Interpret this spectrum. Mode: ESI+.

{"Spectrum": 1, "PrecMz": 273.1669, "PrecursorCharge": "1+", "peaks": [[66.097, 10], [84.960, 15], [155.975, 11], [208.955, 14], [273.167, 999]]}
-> Best ion formula, uncertain: C12H26NaO5+. This ion alone may not settle the call. Retention time: 3.4 min.

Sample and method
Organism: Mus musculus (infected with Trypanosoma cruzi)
Acquired on: Q Exactive
Preparation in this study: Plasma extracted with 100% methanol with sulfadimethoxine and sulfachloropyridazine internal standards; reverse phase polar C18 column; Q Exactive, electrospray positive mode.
Health: chronic Chagas disease
Extract: methanol (100%)
Treatment: carnitine
Latitude and longitude as deposited: 35.19 N, 97.44 W
Material: blood plasma
Method: polar C18, positive mode, Q Exactive
Title: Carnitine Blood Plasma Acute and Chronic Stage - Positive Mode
